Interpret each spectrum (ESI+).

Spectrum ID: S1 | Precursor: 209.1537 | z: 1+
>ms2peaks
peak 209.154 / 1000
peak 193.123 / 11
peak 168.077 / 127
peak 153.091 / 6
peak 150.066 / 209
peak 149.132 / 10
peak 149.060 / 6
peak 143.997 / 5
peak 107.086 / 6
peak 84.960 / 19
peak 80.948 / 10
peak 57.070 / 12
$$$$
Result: Ion formula C13H21O2+; adduct and structure open. A better scan would help confirm this. Retention time: 261 s.

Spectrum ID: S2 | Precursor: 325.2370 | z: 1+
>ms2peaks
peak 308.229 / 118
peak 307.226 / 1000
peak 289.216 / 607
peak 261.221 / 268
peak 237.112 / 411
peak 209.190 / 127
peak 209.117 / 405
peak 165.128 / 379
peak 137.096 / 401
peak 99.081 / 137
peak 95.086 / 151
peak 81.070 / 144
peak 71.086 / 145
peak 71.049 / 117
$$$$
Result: Likely formula C19H32O4 ([M+H]+, ion C19H33O4+). Retention time: 252 s.
Assigned peaks: 307.226 C19H31O3+ (loss of H2O); 289.216 C19H29O2+ (loss of 2 H2O); 261.221 C18H29O+ (loss of CH2O2 + H2O); 209.190 C14H25O+ (loss of C5H8O3); 209.117 C12H17O3+ (loss of C7H16O); 165.128 C11H17O+ (loss of C8H16O3); 137.096 C9H13O+ (loss of C10H20O3); 99.081 C6H11O+; 95.086 C7H11+; 81.070 C6H9+; 71.086 C5H11+; 71.049 C4H7O+

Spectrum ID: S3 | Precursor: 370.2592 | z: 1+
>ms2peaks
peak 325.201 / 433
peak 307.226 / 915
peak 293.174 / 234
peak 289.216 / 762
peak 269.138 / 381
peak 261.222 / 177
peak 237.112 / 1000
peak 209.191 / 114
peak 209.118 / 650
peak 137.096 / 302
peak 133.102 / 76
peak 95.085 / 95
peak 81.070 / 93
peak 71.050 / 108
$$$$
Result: Likely formula C20H32O5 ([M+NH4]+, ion C20H36NO5+). Retention time: 251 s.
Assigned peaks: 325.201 C18H29O5+ (loss of C2H7N); 307.226 C19H31O3+ (loss of CH5NO2); 293.174 C17H25O4+ (loss of C3H11NO); 289.216 C19H29O2+ (loss of CH7NO3); 269.138 C14H21O5+ (loss of C6H15N); 261.222 C18H29O+ (loss of C2H7NO4); 209.191 C14H25O+ (loss of C6H11NO4); 209.118 C12H17O3+ (loss of C8H19NO2); 137.096 C9H13O+; 133.102 C10H13+; 95.085 C7H11+; 81.070 C6H9+; 71.050 C4H7O+

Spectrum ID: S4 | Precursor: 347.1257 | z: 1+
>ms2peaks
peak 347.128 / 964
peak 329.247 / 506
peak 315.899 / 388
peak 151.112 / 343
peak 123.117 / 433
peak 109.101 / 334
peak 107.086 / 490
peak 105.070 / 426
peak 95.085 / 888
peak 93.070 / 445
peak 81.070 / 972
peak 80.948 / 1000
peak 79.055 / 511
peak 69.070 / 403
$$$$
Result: Likely formula C20H20O4 ([M+Na]+, ion C20H20NaO4+). Another ion of the same compound would help confirm this. Retention time: 262 s.
Assigned peaks: 347.128 precursor; 151.112 C10H15O+ (loss of C10H5NaO3); 123.117 C9H15+; 109.101 C8H13+; 107.086 C8H11+; 105.070 C8H9+; 95.085 C7H11+; 93.070 C7H9+; 81.070 C6H9+; 79.055 C6H7+; 69.070 C5H9+

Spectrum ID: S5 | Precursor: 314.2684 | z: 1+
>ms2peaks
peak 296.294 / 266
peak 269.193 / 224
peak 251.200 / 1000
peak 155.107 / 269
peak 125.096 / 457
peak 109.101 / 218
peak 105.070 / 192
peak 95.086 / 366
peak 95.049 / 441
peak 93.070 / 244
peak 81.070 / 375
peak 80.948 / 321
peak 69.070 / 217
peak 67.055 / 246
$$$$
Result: Likely formula C18H32O3 ([M+NH4]+, ion C18H36NO3+). Retention time: 255 s.
Assigned peaks: 251.200 C16H27O2+ (loss of C2H9NO); 155.107 C9H15O2+ (loss of C9H21NO); 125.096 C8H13O+ (loss of C10H23NO2); 109.101 C8H13+; 105.070 C8H9+; 95.086 C7H11+; 95.049 C6H7O+; 93.070 C7H9+; 81.070 C6H9+; 69.070 C5H9+; 67.055 C5H7+

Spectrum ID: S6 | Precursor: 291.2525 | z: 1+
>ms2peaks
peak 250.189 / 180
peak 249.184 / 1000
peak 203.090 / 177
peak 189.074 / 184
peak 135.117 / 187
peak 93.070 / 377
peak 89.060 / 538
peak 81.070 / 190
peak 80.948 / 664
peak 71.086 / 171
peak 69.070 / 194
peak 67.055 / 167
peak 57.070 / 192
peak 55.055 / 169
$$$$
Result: Likely formula C16H34O4 ([M+H]+, ion C16H35O4+). A better scan would help confirm this. Retention time: 265 s.
Ranked candidates for C16H34O4 [M+H]+: 26% 2-[2-(2-decoxyethoxy)ethoxy]ethanol, CCCCCCCCCCOCCOCCOCCO; 5% 2-[2-[2-(3-methylnonoxy)ethoxy]ethoxy]ethanol, CCCCCCC(C)CCOCCOCCOCCO; 3% 2-[2-[2-(7-methylnonoxy)ethoxy]ethoxy]ethanol, CCC(C)CCCCCCOCCOCCOCCO; 66% not listed
Assigned peaks: 135.117 C10H15+ (loss of C6H20O4); 93.070 C7H9+ (loss of C9H26O4); 81.070 C6H9+; 71.086 C5H11+; 69.070 C5H9+; 67.055 C5H7+; 57.070 C4H9+; 55.055 C4H7+

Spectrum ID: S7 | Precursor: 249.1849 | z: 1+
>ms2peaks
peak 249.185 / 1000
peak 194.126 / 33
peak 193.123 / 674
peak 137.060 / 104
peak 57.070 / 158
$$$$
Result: [M+H]+ of C16H24O2, probably 3',5'-Bis(tert-butyl)-4'-hydroxyacetophenone, CC(=O)c1cc(C(C)(C)C)c(O)c(C(C)(C)C)c1. Retention time: 263 s.
Ranked candidates for C16H24O2 [M+H]+: 76% 3',5'-Bis(tert-butyl)-4'-hydroxyacetophenone, CC(=O)c1cc(C(C)(C)C)c(O)c(C(C)(C)C)c1; 3% 1-(3,5-ditert-butyl-2-hydroxyphenyl)ethanone, CC(=O)c1cc(C(C)(C)C)cc(C(C)(C)C)c1O; 3% 7-tert-butyl-2,2,8-trimethyl-3,4-dihydrochromen-6-ol, Cc1c2c(cc(O)c1C(C)(C)C)CCC(C)(C)O2; 18% not listed
Assigned peaks: 249.185 precursor; 193.123 C12H17O2+ (piece *c1cc(C(C)=O)cc(C(C)(C)C)c1O); 137.060 C8H9O2+ (loss of C8H16); 57.070 C4H9+ (piece *C(C)(C)C)

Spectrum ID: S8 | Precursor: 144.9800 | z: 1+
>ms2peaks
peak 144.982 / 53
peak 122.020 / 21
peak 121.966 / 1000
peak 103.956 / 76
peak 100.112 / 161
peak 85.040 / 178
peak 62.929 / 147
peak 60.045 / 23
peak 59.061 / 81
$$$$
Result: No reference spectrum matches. No formula scored well. Retention time: 268 s.

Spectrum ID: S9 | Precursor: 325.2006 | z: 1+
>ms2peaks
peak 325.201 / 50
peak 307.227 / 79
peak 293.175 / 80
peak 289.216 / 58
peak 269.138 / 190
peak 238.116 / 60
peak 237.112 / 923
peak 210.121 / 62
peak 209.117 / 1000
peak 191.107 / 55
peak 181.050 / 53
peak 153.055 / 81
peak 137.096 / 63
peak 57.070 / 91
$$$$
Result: Tentative composition C18H29O5+. Retention time: 251 s.
Assigned peaks: 325.201 precursor; 293.175 C17H25O4+ (loss of CH4O); 269.138 C14H21O5+ (loss of C4H8); 237.112 C13H17O4+ (loss of C5H12O); 209.117 C12H17O3+ (loss of C6H12O2); 191.107 C12H15O2+ (loss of C6H14O3); 181.050 C9H9O4+ (loss of C9H20O); 153.055 C8H9O3+ (loss of C10H20O2); 137.096 C9H13O+ (loss of C9H16O4); 57.070 C4H9+

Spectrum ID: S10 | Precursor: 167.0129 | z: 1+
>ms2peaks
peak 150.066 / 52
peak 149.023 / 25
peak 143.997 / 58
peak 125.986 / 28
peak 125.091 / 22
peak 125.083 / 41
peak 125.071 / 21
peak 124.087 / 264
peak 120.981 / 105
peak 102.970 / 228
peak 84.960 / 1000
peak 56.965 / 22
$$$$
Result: Likely calcium adduct ion: CaC5H7N2O2+. Retention time: 256 s.

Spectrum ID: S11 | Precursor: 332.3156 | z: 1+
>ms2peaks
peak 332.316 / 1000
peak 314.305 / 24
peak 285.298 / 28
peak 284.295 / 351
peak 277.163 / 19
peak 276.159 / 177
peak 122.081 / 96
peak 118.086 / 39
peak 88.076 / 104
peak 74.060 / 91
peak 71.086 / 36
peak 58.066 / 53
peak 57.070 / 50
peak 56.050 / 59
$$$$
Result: Tentative composition C19H42NO3+. Retention time: 252 s.
Assigned peaks: 332.316 precursor; 314.305 C19H40NO2+ (loss of H2O); 284.295 C18H38NO+ (loss of CH4O2); 122.081 C4H12NO3+; 118.086 C5H12NO2+; 88.076 C4H10NO+; 74.060 C3H8NO+; 71.086 C5H11+; 58.066 C3H8N+; 57.070 C4H9+; 56.050 C3H6N+

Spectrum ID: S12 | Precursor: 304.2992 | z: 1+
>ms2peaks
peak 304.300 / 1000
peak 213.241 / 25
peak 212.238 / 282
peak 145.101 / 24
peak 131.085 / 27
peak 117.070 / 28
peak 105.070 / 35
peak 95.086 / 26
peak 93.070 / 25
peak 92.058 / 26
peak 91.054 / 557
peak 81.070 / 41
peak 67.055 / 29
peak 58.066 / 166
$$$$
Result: Tentatively Benzododecinium, CCCCCCCCCCCC[N+](C)(C)Cc1ccccc1 or a related isomer (C21H38N, [M]+). Likely class: Benzene and substituted derivatives. Retention time: 259 s.
Ranked candidates for C21H38N [M]+: 66% Benzododecinium, CCCCCCCCCCCC[N+](C)(C)Cc1ccccc1; 34% not listed
Assigned peaks: 304.300 precursor; 212.238 C14H30N+ (loss of C7H8); 145.101 C11H13+ (loss of C10H25N); 131.085 C10H11+ (loss of C11H27N); 117.070 C9H9+ (loss of C12H29N); 105.070 C8H9+ (loss of C13H29N); 95.086 C7H11+; 93.070 C7H9+; 91.054 C7H7+; 81.070 C6H9+; 67.055 C5H7+; 58.066 C3H8N+

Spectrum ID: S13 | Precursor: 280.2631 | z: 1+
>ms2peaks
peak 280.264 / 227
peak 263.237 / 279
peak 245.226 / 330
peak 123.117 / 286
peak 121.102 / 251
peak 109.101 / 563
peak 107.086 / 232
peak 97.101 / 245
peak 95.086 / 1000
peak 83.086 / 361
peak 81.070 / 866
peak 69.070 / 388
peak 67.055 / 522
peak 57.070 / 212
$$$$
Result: A weak lead: FA 18:2 amide, C18H33NO, [M+H]+. Retention time: 251 s.
Assigned peaks: 280.264 precursor; 263.237 C18H31O+ (loss of NH3); 245.226 C18H29+ (loss of H2O + NH3); 123.117 C9H15+ (loss of C9H19NO); 121.102 C9H13+ (loss of C9H21NO); 109.101 C8H13+ (loss of C10H21NO); 107.086 C8H11+ (loss of C10H23NO); 97.101 C7H13+ (loss of C11H21NO); 95.086 C7H11+ (loss of C11H23NO); 83.086 C6H11+ (loss of C12H23NO); 81.070 C6H9+ (loss of C12H25NO); 69.070 C5H9+; 67.055 C5H7+; 57.070 C4H9+

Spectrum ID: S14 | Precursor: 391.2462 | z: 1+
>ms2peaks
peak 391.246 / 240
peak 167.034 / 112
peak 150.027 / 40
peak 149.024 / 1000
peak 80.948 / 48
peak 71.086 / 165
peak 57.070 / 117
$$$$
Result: Likely formula C21H36O5 ([M+Na]+, ion C21H36NaO5+). A better scan would help confirm this. Retention time: 250 s.
Assigned peaks: 391.246 precursor; 167.034 C8H7O4+; 149.024 C8H5O3+; 71.086 C5H11+; 57.070 C4H9+

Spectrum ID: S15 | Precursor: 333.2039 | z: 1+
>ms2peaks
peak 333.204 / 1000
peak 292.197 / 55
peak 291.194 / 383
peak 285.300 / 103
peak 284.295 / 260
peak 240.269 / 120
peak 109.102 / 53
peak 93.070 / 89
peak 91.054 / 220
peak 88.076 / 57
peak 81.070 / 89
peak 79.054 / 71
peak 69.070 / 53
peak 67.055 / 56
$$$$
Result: Tentative composition C20H29O4+. A better scan would help confirm this. Retention time: 256 s.

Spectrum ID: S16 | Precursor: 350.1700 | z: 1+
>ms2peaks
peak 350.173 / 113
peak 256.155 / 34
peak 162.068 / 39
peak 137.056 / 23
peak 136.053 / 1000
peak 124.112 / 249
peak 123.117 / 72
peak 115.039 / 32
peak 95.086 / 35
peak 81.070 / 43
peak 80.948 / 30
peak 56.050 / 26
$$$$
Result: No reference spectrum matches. Ranked ion formulas (unconfirmed): C17H24N3O5+ (93% of fragment height). Low-mass fragments fit 124.112 C8H14N+, 123.117 C9H15+. Retention time: 264 s.

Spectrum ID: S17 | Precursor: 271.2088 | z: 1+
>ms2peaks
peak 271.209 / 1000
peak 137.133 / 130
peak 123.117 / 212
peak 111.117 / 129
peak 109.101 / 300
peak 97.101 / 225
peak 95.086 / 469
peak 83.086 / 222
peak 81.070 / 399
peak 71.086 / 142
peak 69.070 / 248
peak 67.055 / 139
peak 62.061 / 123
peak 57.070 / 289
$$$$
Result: Likely formula C16H30OS ([M+H]+, ion C16H31OS+). A better scan would help confirm this. Retention time: 271 s.
Assigned peaks: 271.209 precursor; 137.133 C10H17+ (loss of C6H14OS); 123.117 C9H15+ (loss of C7H16OS); 111.117 C8H15+ (loss of C8H16OS); 109.101 C8H13+ (loss of C8H18OS); 97.101 C7H13+ (loss of C9H18OS); 95.086 C7H11+ (loss of C9H20OS); 83.086 C6H11+ (loss of C10H20OS); 81.070 C6H9+ (loss of C10H22OS); 71.086 C5H11+; 69.070 C5H9+; 67.055 C5H7+; 57.070 C4H9+

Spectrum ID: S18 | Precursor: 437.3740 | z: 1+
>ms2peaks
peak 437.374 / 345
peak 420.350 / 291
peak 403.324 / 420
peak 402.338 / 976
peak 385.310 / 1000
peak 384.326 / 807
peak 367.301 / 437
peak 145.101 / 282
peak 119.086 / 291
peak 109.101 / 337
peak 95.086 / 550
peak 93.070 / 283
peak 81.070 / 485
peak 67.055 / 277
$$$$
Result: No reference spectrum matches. Ranked ion formulas (unconfirmed): C26H49N2O3+ (81% of fragment height). Top candidate: [M+H]+ of C26H48N2O3. Under C26H49N2O3+: assigned ions: 420.350 C26H46NO3+, 402.338 C26H44NO2+, 384.326 C26H42NO+, 145.101 C11H13+, 119.086 C9H11+, 109.101 C8H13+, 95.086 C7H11+, 93.070 C7H9+, 81.070 C6H9+, 67.055 C5H7+. Neutral losses: NH3 to 420.350, H2O + NH3 to 402.338. Retention time: 263 s.

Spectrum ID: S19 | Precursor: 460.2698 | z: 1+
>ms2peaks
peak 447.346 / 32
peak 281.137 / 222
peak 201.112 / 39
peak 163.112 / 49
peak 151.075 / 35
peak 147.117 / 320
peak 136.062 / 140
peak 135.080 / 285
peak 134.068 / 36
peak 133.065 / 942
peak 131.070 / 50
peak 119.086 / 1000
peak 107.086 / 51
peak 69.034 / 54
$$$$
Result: Likely formula C26H34O6 ([M+NH4]+, ion C26H38NO6+). Retention time: 254 s.
Assigned peaks: 163.112 C11H15O+; 147.117 C11H15+; 135.080 C9H11O+; 133.065 C9H9O+; 131.070 C6H11O3+; 119.086 C9H11+; 107.086 C8H11+; 69.034 C4H5O+

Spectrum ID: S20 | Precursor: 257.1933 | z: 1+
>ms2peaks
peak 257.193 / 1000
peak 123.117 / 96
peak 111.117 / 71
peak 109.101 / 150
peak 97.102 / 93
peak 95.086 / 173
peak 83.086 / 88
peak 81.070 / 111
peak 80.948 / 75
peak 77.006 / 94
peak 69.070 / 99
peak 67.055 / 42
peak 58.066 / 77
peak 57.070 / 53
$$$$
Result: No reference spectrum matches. No formula scored well. Low-mass fragments fit 123.117 C9H15+, 111.117 C8H15+, 109.101 C8H13+, 97.102 C7H13+, 95.086 C7H11+, 83.086 C6H11+, 81.070 C6H9+, 69.070 C5H9+, 67.055 C5H7+, 57.070 C4H9+. Retention time: 257 s.

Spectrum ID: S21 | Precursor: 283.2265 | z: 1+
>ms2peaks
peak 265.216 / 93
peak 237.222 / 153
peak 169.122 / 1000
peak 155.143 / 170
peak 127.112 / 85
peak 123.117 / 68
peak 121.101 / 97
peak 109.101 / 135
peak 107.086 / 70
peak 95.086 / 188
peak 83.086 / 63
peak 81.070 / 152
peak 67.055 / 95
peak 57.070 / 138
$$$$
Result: A weak lead: FA 17:2;O, C17H30O3, [M+H]+. Retention time: 269 s.
Assigned peaks: 265.216 C17H29O2+ (loss of H2O); 237.222 C16H29O+ (loss of CH2O2); 169.122 C10H17O2+ (loss of C7H14O); 155.143 C10H19O+ (loss of C7H12O2); 127.112 C8H15O+ (loss of C9H16O2); 123.117 C9H15+ (loss of C8H16O3); 121.101 C9H13+ (loss of C8H18O3); 109.101 C8H13+ (loss of C9H18O3); 107.086 C8H11+ (loss of C9H20O3); 95.086 C7H11+ (loss of C10H20O3); 83.086 C6H11+; 81.070 C6H9+; 67.055 C5H7+; 57.070 C4H9+

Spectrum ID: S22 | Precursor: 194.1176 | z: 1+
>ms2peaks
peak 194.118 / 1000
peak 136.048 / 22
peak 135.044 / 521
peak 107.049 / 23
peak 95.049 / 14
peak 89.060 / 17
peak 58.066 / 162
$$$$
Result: Likely formula C11H16NO2 ([M]+, ion C11H16NO2+). Retention time: 257 s.
Ranked candidates for C11H16NO2 [M]+: 57% (4-carboxyphenyl)methyl-trimethylazanium, C[N+](C)(C)Cc1ccc(C(=O)O)cc1; 6% (3-carboxyphenyl)methyl-trimethylazanium, C[N+](C)(C)Cc1cccc(C(=O)O)c1; 37% not listed
Assigned peaks: 194.118 precursor; 135.044 C8H7O2+ (loss of C3H9N); 107.049 C7H7O+ (loss of C4H9NO); 58.066 C3H8N+ (loss of C8H8O2)

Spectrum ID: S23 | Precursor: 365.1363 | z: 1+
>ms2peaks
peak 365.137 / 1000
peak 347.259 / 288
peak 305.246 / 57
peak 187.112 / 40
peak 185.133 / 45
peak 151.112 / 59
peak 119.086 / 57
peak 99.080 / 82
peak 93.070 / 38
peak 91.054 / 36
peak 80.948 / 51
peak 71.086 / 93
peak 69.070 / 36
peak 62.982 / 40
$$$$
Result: Tentative composition C20H22NaO5+. Retention time: 272 s.
Assigned peaks: 365.137 precursor; 187.112 C13H15O+ (loss of C7H7NaO4); 185.133 C14H17+ (loss of C6H5NaO5); 151.112 C10H15O+; 119.086 C9H11+; 99.080 C6H11O+; 93.070 C7H9+; 91.054 C7H7+; 71.086 C5H11+; 69.070 C5H9+

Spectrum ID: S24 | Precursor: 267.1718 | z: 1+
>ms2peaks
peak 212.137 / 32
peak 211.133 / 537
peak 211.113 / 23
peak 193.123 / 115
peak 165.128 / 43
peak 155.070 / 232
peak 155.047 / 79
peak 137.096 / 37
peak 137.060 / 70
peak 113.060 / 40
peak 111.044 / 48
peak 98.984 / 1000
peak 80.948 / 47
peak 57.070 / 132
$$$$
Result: [M+H]+ of C12H27O4P, probably Tributyl phosphate, CCCCOP(=O)(OCCCC)OCCCC. Retention time: 260 s.
Ranked candidates for C12H27O4P [M+H]+: 72% Tributyl phosphate, CCCCOP(=O)(OCCCC)OCCCC; 6% Triisobutyl phosphate, CC(C)COP(=O)(OCC(C)C)OCC(C)C; 3% tritert-butyl phosphate, CC(C)(C)OP(=O)(OC(C)(C)C)OC(C)(C)C; 19% not listed
Assigned peaks: 165.128 C11H17O+ (loss of CH11O3P); 155.047 C4H12O4P+ (loss of C8H16); 98.984 H4O4P+ (loss of C12H24); 57.070 C4H9+ (piece *CCCC)

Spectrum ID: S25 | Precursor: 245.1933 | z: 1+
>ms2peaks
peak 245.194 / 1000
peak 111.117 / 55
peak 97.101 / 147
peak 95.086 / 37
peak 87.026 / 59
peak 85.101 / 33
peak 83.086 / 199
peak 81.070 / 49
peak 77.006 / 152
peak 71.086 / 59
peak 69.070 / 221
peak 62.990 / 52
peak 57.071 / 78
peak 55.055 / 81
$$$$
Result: Likely formula C14H28OS ([M+H]+, ion C14H29OS+). Retention time: 260 s.
Assigned peaks: 245.194 precursor; 111.117 C8H15+ (loss of C6H14OS); 97.101 C7H13+ (loss of C7H16OS); 95.086 C7H11+ (loss of C7H18OS); 87.026 C4H7S+ (loss of C10H22O); 85.101 C6H13+ (loss of C8H16OS); 83.086 C6H11+ (loss of C8H18OS); 81.070 C6H9+ (loss of C8H20OS); 77.006 C2H5OS+ (loss of C12H24); 71.086 C5H11+ (loss of C9H18OS); 69.070 C5H9+ (loss of C9H20OS); 62.990 CH3OS+ (loss of C13H26); 57.071 C4H9+ (loss of C10H20OS); 55.055 C4H7+ (loss of C10H22OS)

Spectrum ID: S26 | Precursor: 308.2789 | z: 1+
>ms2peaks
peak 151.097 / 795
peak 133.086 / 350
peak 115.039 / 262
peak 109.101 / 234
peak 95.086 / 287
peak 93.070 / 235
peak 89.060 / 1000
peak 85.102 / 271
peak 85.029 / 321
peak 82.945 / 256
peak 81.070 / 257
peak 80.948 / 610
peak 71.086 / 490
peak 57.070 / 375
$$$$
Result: Tentative composition C16H38NO4+. Likely class: Organooxygen compounds. Retention time: 265 s.
Ranked candidates for C16H34O4 [M+NH4]+: 34% 2-[2-(2-decoxyethoxy)ethoxy]ethanol, CCCCCCCCCCOCCOCCOCCO; 4% 2-[2-[2-(8-methylnonoxy)ethoxy]ethoxy]ethanol, CC(C)CCCCCCCOCCOCCOCCO; 62% not listed
Assigned peaks: 151.097 C6H15O4+ (loss of C10H23N); 109.101 C8H13+ (loss of C8H25NO4); 95.086 C7H11+; 93.070 C7H9+; 85.102 C6H13+; 85.029 C4H5O2+; 81.070 C6H9+; 71.086 C5H11+; 57.070 C4H9+

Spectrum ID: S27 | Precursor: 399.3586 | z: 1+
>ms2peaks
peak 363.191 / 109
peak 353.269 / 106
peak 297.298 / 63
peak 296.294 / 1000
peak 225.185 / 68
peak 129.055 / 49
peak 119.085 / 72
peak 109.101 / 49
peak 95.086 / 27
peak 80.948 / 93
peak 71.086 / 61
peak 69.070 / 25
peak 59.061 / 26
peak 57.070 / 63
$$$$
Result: [M+H]+ of C23H46N2O3; probably pendecamaine, CCCCCCCCCCCCCCCC(=O)NCCC[N+](C)(C)CC(=O)[O-] or a near isomer. Retention time: 258 s.
Ranked candidates for C23H46N2O3 [M+H]+: 83% pendecamaine, CCCCCCCCCCCCCCCC(=O)NCCC[N+](C)(C)CC(=O)[O-]; 17% not listed
Assigned peaks: 296.294 C19H38NO+ (loss of C4H9NO2); 225.185 C14H25O2+ (loss of C9H22N2O); 129.055 C6H9O3+; 119.085 C9H11+; 109.101 C8H13+; 71.086 C5H11+; 57.070 C4H9+

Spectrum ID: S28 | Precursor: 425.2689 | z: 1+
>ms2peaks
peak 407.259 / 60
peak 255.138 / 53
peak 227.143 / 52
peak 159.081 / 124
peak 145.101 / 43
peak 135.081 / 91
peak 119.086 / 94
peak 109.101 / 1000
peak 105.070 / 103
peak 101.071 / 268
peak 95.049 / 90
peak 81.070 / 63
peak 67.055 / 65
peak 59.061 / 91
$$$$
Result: Tentatively Apo-10a(2)-fucoxanthinal, CC(C=CC=O)=CC=CC=C(C)C=CC=C(C)C(=O)CC12OC1(C)CC(O)CC2(C)C or a related isomer (C27H36O4, [M+H]+). Retention time: 252 s.
Ranked candidates for C27H36O4 [M+H]+: 40% Apo-10a(2)-fucoxanthinal, CC(C=CC=O)=CC=CC=C(C)C=CC=C(C)C(=O)CC12OC1(C)CC(O)CC2(C)C; 5% CC(C=CC=O)=CC=CC=C(C)C=CC=C(C)C(=O)CC(=O)C1(C)CC(O)CC1(C)C (in silico); 55% not listed
Assigned peaks: 407.259 C27H35O3+ (loss of H2O); 255.138 C17H19O2+ (loss of C10H18O2); 227.143 C16H19O+ (loss of C11H18O3); 159.081 C11H11O+; 145.101 C11H13+; 135.081 C9H11O+; 119.086 C9H11+; 109.101 C8H13+; 105.070 C8H9+; 95.049 C6H7O+; 81.070 C6H9+; 67.055 C5H7+

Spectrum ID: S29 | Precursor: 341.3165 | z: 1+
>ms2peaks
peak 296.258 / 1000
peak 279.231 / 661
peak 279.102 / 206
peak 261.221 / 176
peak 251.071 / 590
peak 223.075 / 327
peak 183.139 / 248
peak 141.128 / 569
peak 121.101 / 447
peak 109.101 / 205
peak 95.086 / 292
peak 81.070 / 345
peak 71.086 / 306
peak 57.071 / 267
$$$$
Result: Tentative composition C20H41N2O2+. A better scan would help confirm this. Retention time: 261 s.
Ranked candidates for C20H40N2O2 [M+H]+: 25% CC(C)CCC(CC(=O)NCCCN(C)C)C1CCOC(C)(C)C1; 75% not listed
Assigned peaks: 296.258 C18H34NO2+ (loss of C2H7N); 183.139 C11H19O2+ (loss of C9H22N2); 141.128 C9H17O+; 121.101 C9H13+; 109.101 C8H13+; 95.086 C7H11+; 81.070 C6H9+; 71.086 C5H11+; 57.071 C4H9+

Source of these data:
Source given for the study: environmental samples
Instrument: Q Exactive
Study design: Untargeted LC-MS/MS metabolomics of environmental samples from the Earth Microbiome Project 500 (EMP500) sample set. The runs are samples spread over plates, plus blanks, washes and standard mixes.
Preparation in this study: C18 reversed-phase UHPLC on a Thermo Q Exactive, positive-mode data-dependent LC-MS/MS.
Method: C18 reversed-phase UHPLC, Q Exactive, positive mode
Study: EMP 500 Metabolomics
Tags: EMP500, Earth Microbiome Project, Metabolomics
